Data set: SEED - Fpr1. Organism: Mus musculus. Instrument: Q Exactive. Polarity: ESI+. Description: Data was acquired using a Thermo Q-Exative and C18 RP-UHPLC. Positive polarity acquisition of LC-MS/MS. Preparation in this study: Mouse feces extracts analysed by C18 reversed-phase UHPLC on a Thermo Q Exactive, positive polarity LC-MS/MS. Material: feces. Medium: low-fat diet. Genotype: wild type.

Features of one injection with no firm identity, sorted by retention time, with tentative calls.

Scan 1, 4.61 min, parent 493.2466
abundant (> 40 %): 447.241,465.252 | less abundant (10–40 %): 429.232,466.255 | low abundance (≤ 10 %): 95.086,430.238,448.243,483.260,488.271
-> Losses from the precursor: CO to 465.252, CH2O2 to 447.241, CH2O2 + H2O to 429.232. Ranked ion formulas (unconfirmed): C23H41O9S+ (score 0.15, explains 76%). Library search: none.

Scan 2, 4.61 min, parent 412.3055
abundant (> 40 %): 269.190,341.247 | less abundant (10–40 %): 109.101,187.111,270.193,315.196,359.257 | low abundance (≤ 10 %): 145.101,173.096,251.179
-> Best ion formula, uncertain: C23H42NO5+. Much of the strong signal is not assigned to this ion.

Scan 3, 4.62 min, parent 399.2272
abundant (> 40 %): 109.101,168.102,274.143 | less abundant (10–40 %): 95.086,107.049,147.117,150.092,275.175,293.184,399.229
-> Likely formula C23H30N2O4 ([M+H]+, ion C23H31N2O4+).
Peak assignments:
  399.229 precursor
  275.175 C16H23N2O2+ (C7H8O2 lost)
  274.143 C16H20NO3+ (C7H11NO lost)
  168.102 C9H14NO2+
  150.092 C9H12NO+
  147.117 C11H15+
  109.101 C8H13+
  107.049 C7H7O+
  95.086 C7H11+

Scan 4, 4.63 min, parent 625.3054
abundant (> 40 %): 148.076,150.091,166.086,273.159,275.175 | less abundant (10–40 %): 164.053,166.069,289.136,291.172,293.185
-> Likely formula C33H44N4O6S ([M+H]+, ion C33H45N4O6S+). Class: Tetrapyrroles and derivatives.
Peak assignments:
  293.185 C16H25N2O3+
  291.172 C19H21N3+•
  289.136 C16H21N2OS+
  275.175 C16H23N2O2+
  273.159 C16H21N2O2+
  166.086 C9H12NO2+
  166.069 C9H12NS+
  164.053 C9H10NS+
  150.091 C9H12NO+
  148.076 C9H10NO+

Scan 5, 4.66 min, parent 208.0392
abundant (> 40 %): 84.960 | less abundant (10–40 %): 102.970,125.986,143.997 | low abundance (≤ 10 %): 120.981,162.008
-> Reads as calcium adduct ion (CaC7H10N3O2+).

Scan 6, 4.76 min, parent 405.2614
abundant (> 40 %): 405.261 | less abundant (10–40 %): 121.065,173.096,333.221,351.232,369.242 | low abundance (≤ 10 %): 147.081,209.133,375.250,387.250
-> Best ion formula, uncertain: C24H37O5+. This scan alone may not settle the call.
Candidates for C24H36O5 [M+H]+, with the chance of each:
  6% 3alpha,11-Dihydroxy-12-oxo-5beta-chol-9(11)-en-24-oic Acid, CC(CCC(=O)O)C1CCC2C3CCC4CC(O)CCC4(C)C3=C(O)C(=O)C12C
  3% 2beta,3beta-Dihydroxy-6-oxo-5alpha-chol-7-en-24-oic acid, CC(CCC(=O)O)C1CCC2C3=CC(=O)C4CC(O)C(O)CC4(C)C3CCC21C
  3% 6,7-diketolithocholic acid, CC(CCC(=O)O)C1CCC2C3C(=O)C(=O)C4CC(O)CCC4(C)C3CCC12C
  88% not listed
Peak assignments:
  405.261 precursor
  369.242 C24H33O3+ (2 H2O lost)
  351.232 C24H31O2+ (3 H2O lost)
  333.221 C24H29O+ (H8O4 lost)
  209.133 C16H17+ (C8H20O5 lost)
  173.096 C12H13O+
  147.081 C10H11O+
  121.065 C8H9O+

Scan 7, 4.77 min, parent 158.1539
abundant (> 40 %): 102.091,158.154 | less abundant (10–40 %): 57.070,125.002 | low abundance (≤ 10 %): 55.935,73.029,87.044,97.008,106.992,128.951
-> Likely formula C9H19NO ([M+H]+, ion C9H20NO+).

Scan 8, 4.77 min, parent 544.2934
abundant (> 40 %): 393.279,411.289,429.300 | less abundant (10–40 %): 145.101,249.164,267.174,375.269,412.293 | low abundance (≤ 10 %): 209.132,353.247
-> Likely formula C27H42O8S ([M+NH4]+, ion C27H46NO8S+).
